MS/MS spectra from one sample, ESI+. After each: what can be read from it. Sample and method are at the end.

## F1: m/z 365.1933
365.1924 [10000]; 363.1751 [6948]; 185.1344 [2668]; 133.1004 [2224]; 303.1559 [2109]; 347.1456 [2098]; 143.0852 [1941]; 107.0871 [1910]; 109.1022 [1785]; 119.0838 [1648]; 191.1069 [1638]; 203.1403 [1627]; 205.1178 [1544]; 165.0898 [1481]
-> Tentative composition C18H30NaO6+. tR 3.8 min.

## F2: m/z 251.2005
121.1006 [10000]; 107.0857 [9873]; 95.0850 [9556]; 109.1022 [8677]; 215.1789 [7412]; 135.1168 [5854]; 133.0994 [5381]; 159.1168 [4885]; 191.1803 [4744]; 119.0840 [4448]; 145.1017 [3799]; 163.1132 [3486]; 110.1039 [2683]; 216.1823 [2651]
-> Ion formula C16H27O2+; adduct and structure open. A better scan would help confirm this. tR 3.8 min.

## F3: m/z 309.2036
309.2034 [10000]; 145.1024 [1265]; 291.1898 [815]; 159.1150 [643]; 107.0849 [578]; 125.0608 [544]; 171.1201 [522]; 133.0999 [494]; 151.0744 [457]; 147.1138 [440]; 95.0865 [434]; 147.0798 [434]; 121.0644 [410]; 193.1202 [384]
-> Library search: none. No formula scored well. By mass alone: 107.0849 C8H11+. tR 3.8 min.

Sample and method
Sample origin: Atta texana
MS platform: maXis
Study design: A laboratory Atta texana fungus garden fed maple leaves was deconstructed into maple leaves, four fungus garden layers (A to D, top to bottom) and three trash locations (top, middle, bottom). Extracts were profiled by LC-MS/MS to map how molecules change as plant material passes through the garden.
Extract: dichloromethane-methanol (2:1)
Method: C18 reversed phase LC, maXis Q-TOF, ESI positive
Material: fungus garden
Setting: fungus garden layer D
Data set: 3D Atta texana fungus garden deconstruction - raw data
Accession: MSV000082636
